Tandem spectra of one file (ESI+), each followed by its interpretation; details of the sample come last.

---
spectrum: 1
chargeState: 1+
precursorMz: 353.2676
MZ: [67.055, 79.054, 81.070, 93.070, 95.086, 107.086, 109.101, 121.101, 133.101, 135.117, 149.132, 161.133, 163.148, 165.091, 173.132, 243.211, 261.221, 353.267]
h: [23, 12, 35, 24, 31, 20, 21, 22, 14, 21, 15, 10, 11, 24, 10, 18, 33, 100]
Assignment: A weak lead: MG 18:3, C21H36O4, [M+H]+. Estimated probability 0.57. RT = 5.1 min.
Fragment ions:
67.055 C5H7+
79.054 C6H7+
81.070 C6H9+
93.070 C7H9+
95.086 C7H11+
107.086 C8H11+
109.101 C8H13+
133.101 C10H13+
135.117 C10H15+
149.132 C11H17+
161.133 C12H17+
163.148 C12H19+
165.091 C10H13O2+
173.132 C13H17+
243.211 C18H27+
261.221 C18H29O+
353.267 C21H37O4+ precursor

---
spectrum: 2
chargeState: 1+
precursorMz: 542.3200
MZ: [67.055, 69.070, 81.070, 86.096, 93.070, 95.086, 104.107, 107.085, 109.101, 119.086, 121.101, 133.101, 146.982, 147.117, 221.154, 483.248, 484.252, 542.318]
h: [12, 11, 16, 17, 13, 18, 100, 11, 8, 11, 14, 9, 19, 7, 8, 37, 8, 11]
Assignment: C26H50NNaO7P+; most likely C26H50NO7P as [M+Na]+. No structure assigned. Class: Glycerophospholipids. A better scan would help confirm this. Estimated probability 0.92. RT = 5.1 min.
Fragment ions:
67.055 C5H7+
69.070 C5H9+
81.070 C6H9+
86.096 C5H12N+
93.070 C7H9+
95.086 C7H11+
104.107 C5H14NO+
107.085 C8H11+
109.101 C8H13+
119.086 C9H11+
133.101 C10H13+
146.982 C2H5NaO4P+
147.117 C11H15+
221.154 C14H21O2+
483.248 C23H41NaO7P+
542.318 C26H50NNaO7P+ precursor

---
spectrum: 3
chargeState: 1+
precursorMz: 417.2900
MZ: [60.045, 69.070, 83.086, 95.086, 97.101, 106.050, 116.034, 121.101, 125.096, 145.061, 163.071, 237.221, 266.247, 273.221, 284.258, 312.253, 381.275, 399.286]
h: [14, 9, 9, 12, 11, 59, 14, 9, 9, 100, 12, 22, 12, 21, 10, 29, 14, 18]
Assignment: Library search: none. No confident formula. Small ions: 116.034 C4H6NO3+, 106.050 C3H8NO3+, 97.101 C7H13+, 95.086 C7H11+, 83.086 C6H11+, 69.070 C5H9+, 60.045 C2H6NO+. RT = 5.1 min

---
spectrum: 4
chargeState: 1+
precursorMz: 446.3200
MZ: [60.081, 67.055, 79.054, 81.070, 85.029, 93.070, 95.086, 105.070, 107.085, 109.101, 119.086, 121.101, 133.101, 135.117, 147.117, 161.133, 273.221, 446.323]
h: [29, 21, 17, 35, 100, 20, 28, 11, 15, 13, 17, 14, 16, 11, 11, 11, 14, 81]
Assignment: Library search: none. No confident formula. Small ions: 161.133 C12H17+, 147.117 C11H15+, 135.117 C10H15+, 133.101 C10H13+, 119.086 C9H11+, 109.101 C8H13+, 107.085 C8H11+, 105.070 C8H9+, 95.086 C7H11+, 93.070 C7H9+, 85.029 C4H5O2+, 81.070 C6H9+, 79.054 C6H7+, 67.055 C5H7+, 60.081 C3H10N+. Often a marker: 85.029 (the acylcarnitine marker); isomers are possible. RT = 5.1 min

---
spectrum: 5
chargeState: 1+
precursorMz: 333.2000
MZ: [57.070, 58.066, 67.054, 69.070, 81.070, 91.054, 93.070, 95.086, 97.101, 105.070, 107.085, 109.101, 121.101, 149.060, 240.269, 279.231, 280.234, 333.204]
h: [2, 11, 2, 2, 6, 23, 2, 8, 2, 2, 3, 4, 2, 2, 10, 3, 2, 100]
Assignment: C18H30NaO4+; most likely C18H30O4 as [M+Na]+. No structure assigned. Estimated probability 0.73. RT = 5.1 min.
Fragment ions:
57.070 C4H9+
67.054 C5H7+
69.070 C5H9+
81.070 C6H9+
91.054 C7H7+
93.070 C7H9+
95.086 C7H11+
97.101 C7H13+
105.070 C8H9+
107.085 C8H11+
109.101 C8H13+
149.060 C9H9O2+
333.204 C18H30NaO4+ precursor

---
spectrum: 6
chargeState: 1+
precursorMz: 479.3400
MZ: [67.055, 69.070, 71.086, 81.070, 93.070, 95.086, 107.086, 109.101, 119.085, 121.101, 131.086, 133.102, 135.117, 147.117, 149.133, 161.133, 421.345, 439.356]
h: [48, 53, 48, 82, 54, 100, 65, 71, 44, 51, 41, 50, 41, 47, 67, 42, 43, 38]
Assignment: Ion formula probably C28H47O6+. A better scan would help confirm this. Estimated probability 0.76. RT = 5.1 min.
Fragment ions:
67.055 C5H7+
69.070 C5H9+
71.086 C5H11+
81.070 C6H9+
93.070 C7H9+
95.086 C7H11+
107.086 C8H11+
109.101 C8H13+
119.085 C9H11+
131.086 C10H11+
133.102 C10H13+
135.117 C10H15+
147.117 C11H15+
149.133 C11H17+
161.133 C12H17+

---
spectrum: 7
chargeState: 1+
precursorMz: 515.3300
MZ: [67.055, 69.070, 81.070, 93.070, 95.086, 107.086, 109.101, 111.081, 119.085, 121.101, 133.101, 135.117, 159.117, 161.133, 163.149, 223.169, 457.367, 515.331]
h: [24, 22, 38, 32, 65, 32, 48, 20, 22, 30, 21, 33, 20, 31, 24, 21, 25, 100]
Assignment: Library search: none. Formula candidates: C30H47N2O3S+ 0.12. Small ions: 163.149 C12H19+, 161.133 C12H17+, 159.117 C12H15+, 135.117 C10H15+, 133.101 C10H13+, 119.085 C9H11+, 109.101 C8H13+, 107.086 C8H11+, 95.086 C7H11+, 93.070 C7H9+, 81.070 C6H9+, 69.070 C5H9+, 67.055 C5H7+. RT = 5.1 min

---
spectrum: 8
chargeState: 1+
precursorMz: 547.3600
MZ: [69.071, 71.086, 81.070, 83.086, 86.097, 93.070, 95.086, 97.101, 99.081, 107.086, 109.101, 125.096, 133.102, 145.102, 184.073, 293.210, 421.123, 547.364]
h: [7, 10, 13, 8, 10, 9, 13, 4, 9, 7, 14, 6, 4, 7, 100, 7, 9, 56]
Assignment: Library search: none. Formula candidates: C32H51O7+ 0.73. Assuming C32H51O7+: peaks explained: 293.210 C18H29O3+, 145.102 C11H13+, 133.102 C10H13+, 125.096 C8H13O+, 109.101 C8H13+, 107.086 C8H11+, 99.081 C6H11O+, 97.101 C7H13+, 95.086 C7H11+, 93.070 C7H9+, 83.086 C6H11+, 81.070 C6H9+, 71.086 C5H11+, 69.071 C5H9+. RT = 5.1 min

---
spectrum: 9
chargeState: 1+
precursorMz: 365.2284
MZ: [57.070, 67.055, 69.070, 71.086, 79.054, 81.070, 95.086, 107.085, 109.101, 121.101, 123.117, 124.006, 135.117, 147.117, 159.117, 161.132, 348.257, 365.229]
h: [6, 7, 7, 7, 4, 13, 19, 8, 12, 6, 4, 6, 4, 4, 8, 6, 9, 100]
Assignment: Ion formula probably C19H34NaO5+. Another ion of the same compound would help confirm this. Estimated probability 0.77. RT = 5.1 min.
Fragment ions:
57.070 C4H9+
67.055 C5H7+
69.070 C5H9+
71.086 C5H11+
79.054 C6H7+
81.070 C6H9+
95.086 C7H11+
107.085 C8H11+
109.101 C8H13+
123.117 C9H15+
135.117 C10H15+
147.117 C11H15+
159.117 C12H15+
161.132 C12H17+
365.229 C19H34NaO5+ precursor

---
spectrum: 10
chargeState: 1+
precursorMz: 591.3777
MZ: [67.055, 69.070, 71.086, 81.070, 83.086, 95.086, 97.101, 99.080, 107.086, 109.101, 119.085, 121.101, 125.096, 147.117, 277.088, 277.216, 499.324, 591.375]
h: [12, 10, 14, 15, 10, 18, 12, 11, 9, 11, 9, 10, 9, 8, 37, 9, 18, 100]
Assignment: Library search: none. No confident formula. Small ions: 147.117 C11H15+, 119.085 C9H11+, 109.101 C8H13+, 107.086 C8H11+, 97.101 C7H13+, 95.086 C7H11+, 83.086 C6H11+, 81.070 C6H9+, 71.086 C5H11+, 69.070 C5H9+, 67.055 C5H7+. RT = 5.1 min

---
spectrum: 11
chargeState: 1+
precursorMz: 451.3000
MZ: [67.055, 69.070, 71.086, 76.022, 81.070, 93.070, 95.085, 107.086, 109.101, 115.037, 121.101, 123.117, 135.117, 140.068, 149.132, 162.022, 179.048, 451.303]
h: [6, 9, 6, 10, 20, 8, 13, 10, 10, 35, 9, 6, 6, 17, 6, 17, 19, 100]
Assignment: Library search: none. No confident formula. Small ions: 149.132 C11H17+, 135.117 C10H15+, 123.117 C9H15+, 109.101 C8H13+, 107.086 C8H11+, 95.085 C7H11+, 93.070 C7H9+, 81.070 C6H9+, 71.086 C5H11+, 69.070 C5H9+, 67.055 C5H7+. RT = 5.1 min

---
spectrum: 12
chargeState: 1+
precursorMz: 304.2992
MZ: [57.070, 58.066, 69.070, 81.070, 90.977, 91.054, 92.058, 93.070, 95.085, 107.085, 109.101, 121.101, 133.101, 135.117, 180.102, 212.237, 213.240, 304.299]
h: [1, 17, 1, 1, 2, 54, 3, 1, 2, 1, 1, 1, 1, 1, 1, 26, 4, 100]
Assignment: [M]+ of C21H38N; probably Benzododecinium, CCCCCCCCCCCC[N+](C)(C)Cc1ccccc1 or a near isomer. Class: Benzene and substituted derivatives. Estimated probability 0.81. RT = 5.1 min.
Structure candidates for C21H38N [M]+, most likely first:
Benzododecinium, CCCCCCCCCCCC[N+](C)(C)Cc1ccccc1 (0.81)
other (0.19)
Fragment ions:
58.066 C3H8N+
91.054 C7H7+
212.237 C14H30N+
304.299 C21H38N+ precursor

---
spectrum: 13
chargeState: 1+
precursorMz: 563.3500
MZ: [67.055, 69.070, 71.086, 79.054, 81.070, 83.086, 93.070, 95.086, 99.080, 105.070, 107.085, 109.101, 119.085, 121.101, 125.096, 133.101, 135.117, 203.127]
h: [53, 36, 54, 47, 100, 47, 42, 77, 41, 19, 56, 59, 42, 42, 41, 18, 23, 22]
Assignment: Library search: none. No confident formula. Small ions: 135.117 C10H15+, 133.101 C10H13+, 119.085 C9H11+, 109.101 C8H13+, 107.085 C8H11+, 105.070 C8H9+, 95.086 C7H11+, 93.070 C7H9+, 83.086 C6H11+, 81.070 C6H9+, 79.054 C6H7+, 71.086 C5H11+, 69.070 C5H9+, 67.055 C5H7+. RT = 5.1 min

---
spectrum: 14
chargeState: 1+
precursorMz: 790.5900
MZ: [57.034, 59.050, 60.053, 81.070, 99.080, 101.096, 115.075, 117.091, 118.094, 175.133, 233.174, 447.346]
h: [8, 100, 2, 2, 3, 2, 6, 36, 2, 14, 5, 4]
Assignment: Likely CC(O)COC(C)COC(C)COC(C)COC(C)COC(C)COC(C)COC(C)COC(C)COC(C)COC(C)COC(C)COC(C)CO (C39H80O14, [M+NH4]+). Class: Organooxygen compounds. Estimated probability 0.77. RT = 5.2 min.
Structure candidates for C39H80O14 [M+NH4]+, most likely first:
CC(O)COC(C)COC(C)COC(C)COC(C)COC(C)COC(C)COC(C)COC(C)COC(C)COC(C)COC(C)COC(C)CO (0.77)
other (0.23)
Fragment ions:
57.034 C3H5O+
59.050 C3H7O+
115.075 C6H11O2+
117.091 C6H13O2+
175.133 C9H19O3+
233.174 C12H25O4+

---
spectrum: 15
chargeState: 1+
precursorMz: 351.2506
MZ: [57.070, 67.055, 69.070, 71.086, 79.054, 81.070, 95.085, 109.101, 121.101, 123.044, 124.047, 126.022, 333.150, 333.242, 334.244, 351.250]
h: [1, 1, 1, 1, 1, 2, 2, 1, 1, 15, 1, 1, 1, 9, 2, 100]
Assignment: Ion formula probably C21H35O4+. A better scan would help confirm this. Estimated probability 0.85. RT = 5.2 min.
Fragment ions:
57.070 C4H9+
67.055 C5H7+
69.070 C5H9+
71.086 C5H11+
79.054 C6H7+
81.070 C6H9+
95.085 C7H11+
109.101 C8H13+
123.044 C7H7O2+
333.242 C21H33O3+
351.250 C21H35O4+ precursor

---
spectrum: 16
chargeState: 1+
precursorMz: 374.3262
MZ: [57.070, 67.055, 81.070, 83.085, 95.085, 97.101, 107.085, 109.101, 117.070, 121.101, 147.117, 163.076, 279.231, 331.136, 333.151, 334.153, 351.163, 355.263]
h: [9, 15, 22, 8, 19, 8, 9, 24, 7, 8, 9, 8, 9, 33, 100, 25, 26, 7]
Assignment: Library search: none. No confident formula. Small ions: 147.117 C11H15+, 117.070 C9H9+, 109.101 C8H13+, 107.085 C8H11+, 97.101 C7H13+, 95.085 C7H11+, 83.085 C6H11+, 81.070 C6H9+, 67.055 C5H7+, 57.070 C4H9+. RT = 5.2 min

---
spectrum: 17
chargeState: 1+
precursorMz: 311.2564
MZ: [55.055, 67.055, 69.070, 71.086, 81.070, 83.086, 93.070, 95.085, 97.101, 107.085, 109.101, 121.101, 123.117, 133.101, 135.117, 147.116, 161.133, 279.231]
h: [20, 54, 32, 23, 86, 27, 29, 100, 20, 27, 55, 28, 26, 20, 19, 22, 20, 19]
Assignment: Ion formula probably C19H35O3+. A better scan would help confirm this. Estimated probability 0.82. RT = 5.2 min.
Fragment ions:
55.055 C4H7+
67.055 C5H7+
69.070 C5H9+
71.086 C5H11+
81.070 C6H9+
83.086 C6H11+
93.070 C7H9+
95.085 C7H11+
97.101 C7H13+
107.085 C8H11+
109.101 C8H13+
123.117 C9H15+
133.101 C10H13+
135.117 C10H15+
147.116 C11H15+
161.133 C12H17+
279.231 C18H31O2+

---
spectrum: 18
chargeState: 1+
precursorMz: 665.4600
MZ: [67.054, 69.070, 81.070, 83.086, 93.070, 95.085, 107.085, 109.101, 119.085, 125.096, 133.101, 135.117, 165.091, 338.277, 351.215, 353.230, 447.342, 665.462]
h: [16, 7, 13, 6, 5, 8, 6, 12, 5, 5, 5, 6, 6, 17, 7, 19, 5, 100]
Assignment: Ion formula probably C36H66NaO9+. Estimated probability 0.68. RT = 5.2 min.
Fragment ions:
67.054 C5H7+
69.070 C5H9+
81.070 C6H9+
83.086 C6H11+
93.070 C7H9+
95.085 C7H11+
107.085 C8H11+
109.101 C8H13+
119.085 C9H11+
125.096 C8H13O+
133.101 C10H13+
135.117 C10H15+
165.091 C10H13O2+
447.342 C26H48NaO4+
665.462 C36H66NaO9+ precursor

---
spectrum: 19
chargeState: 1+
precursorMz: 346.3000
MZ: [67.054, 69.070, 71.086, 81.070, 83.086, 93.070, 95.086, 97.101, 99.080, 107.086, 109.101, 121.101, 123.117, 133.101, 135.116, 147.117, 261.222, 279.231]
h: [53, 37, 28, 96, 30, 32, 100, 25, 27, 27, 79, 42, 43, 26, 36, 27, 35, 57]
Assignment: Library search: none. No confident formula. Small ions: 133.101 C10H13+, 123.117 C9H15+, 109.101 C8H13+, 107.086 C8H11+, 97.101 C7H13+, 95.086 C7H11+, 93.070 C7H9+, 83.086 C6H11+, 81.070 C6H9+, 71.086 C5H11+, 69.070 C5H9+, 67.054 C5H7+. RT = 5.2 min

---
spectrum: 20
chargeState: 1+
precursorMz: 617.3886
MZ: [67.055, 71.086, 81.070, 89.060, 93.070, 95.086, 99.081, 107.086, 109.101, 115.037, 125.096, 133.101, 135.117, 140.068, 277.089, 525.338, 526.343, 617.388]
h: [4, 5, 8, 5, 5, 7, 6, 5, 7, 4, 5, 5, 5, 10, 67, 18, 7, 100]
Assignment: C30H58NaO11+; most likely C30H58O11 as [M+Na]+. No structure assigned. Another ion of the same compound would help confirm this. Estimated probability 0.77. RT = 5.2 min.
Fragment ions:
67.055 C5H7+
71.086 C5H11+
81.070 C6H9+
89.060 C4H9O2+
93.070 C7H9+
95.086 C7H11+
99.081 C6H11O+
107.086 C8H11+
109.101 C8H13+
115.037 C3H8NaO3+
125.096 C8H13O+
133.101 C10H13+
135.117 C10H15+
277.089 C9H18NaO8+
617.388 C30H58NaO11+ precursor

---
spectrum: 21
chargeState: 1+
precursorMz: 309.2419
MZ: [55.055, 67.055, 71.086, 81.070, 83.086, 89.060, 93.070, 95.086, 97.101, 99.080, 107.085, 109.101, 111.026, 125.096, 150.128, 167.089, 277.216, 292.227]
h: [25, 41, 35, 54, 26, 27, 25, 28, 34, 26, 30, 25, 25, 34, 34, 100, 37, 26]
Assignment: The ion is C19H33O3+. Estimated probability 1.00. RT = 5.2 min.
Fragment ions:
55.055 C4H7+
67.055 C5H7+
71.086 C5H11+
81.070 C6H9+
83.086 C6H11+
93.070 C7H9+
95.086 C7H11+
97.101 C7H13+
99.080 C6H11O+
107.085 C8H11+
109.101 C8H13+
125.096 C8H13O+
277.216 C18H29O2+

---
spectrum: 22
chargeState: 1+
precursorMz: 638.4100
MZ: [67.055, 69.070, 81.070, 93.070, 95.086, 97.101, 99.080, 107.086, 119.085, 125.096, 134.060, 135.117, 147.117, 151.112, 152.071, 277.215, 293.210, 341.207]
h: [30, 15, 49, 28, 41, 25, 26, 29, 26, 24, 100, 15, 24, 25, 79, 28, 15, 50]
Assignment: [M+H]+ of C38H55NO7; a weak lead is CNc1ccccc1C(=O)OC1CC2(C)C(O)CC3(C)C(C(=O)CC4C5(C)CCC(O)C(C)(CO)C5CCC43C)C2CC1(C)C=O or something close to it. A better scan would help confirm this. Estimated probability 0.50. RT = 5.2 min.
Structure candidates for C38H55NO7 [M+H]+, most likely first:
CNc1ccccc1C(=O)OC1CC2(C)C(O)CC3(C)C(C(=O)CC4C5(C)CCC(O)C(C)(CO)C5CCC43C)C2CC1(C)C=O (0.36)
CNc1ccccc1C(=O)OC1CC2(C)C(O)CC3(C)C4(C)CCC5C(C)(CO)C(O)CCC5(C)C4CC4OC43C2CC1(C)C=O (0.15)
other (0.49)
Fragment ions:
67.055 C5H7+
69.070 C5H9+
81.070 C6H9+
93.070 C7H9+
95.086 C7H11+
97.101 C7H13+
99.080 C6H11O+
107.086 C8H11+
119.085 C9H11+
125.096 C8H13O+
134.060 C8H8NO+
135.117 C10H15+
147.117 C11H15+
151.112 C10H15O+
152.071 C8H10NO2+
277.215 C18H29O2+
293.210 C18H29O3+

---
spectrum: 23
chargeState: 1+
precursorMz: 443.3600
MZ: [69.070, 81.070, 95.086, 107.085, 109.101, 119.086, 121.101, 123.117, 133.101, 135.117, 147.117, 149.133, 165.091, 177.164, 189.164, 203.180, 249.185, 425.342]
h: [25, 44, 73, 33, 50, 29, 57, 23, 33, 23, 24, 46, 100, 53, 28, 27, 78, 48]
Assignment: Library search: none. Formula candidates: C28H47N2O2+ 0.08. Small ions: 149.133 C11H17+, 147.117 C11H15+, 135.117 C10H15+, 133.101 C10H13+, 123.117 C9H15+, 119.086 C9H11+, 109.101 C8H13+, 107.085 C8H11+, 95.086 C7H11+, 81.070 C6H9+, 69.070 C5H9+. RT = 5.2 min

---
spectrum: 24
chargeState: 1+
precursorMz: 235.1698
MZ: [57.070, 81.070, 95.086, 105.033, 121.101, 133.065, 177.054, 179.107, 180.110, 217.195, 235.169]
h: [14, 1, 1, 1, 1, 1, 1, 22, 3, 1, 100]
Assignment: Likely 3,5-Ditert-butyl-4-hydroxybenzaldehyde, CC(C)(C)c1cc(C=O)cc(C(C)(C)C)c1O (C15H22O2, [M+H]+). Estimated probability 0.86. RT = 5.2 min.
Structure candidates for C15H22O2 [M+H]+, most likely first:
3,5-Ditert-butyl-4-hydroxybenzaldehyde, CC(C)(C)c1cc(C=O)cc(C(C)(C)C)c1O (0.86)
3,5-Di-tert-butylsalicylaldehyde, CC(C)(C)c1cc(C=O)c(O)c(C(C)(C)C)c1 (0.06)
other (0.08)
Fragment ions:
57.070 C4H9+
95.086 C7H11+
179.107 C11H15O2+
235.169 C15H23O2+ precursor

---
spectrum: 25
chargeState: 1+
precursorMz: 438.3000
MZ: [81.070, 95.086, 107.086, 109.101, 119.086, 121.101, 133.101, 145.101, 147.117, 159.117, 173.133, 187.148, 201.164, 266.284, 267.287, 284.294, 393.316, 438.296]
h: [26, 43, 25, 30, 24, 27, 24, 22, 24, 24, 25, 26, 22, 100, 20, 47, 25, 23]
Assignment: Likely the lipid LPE O-16:1 (C21H44NO6P, [M+H]+). A better scan would help confirm this. Estimated probability 0.76. RT = 5.2 min.
Fragment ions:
81.070 C6H9+
95.086 C7H11+
107.086 C8H11+
109.101 C8H13+
119.086 C9H11+
133.101 C10H13+
145.101 C11H13+
147.117 C11H15+
159.117 C12H15+
173.133 C13H17+
187.148 C14H19+
201.164 C15H21+
266.284 C18H36N+
284.294 C18H38NO+
438.296 C21H45NO6P+ precursor

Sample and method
Sample origin: Mus musculus
Mass spectrometer: Q Exactive
Preparation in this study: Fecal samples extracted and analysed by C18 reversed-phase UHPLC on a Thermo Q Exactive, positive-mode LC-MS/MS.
This injection: treatment: sleep disruption; latitude and longitude as deposited: 42.06 N, 87.67 W; time: before sleep disruption; material: feces; method: C18 RP UHPLC, Q Exactive, positive mode; strain: C57BL/6N; medium: regular chow diet
Dataset: ONR MouseStudy
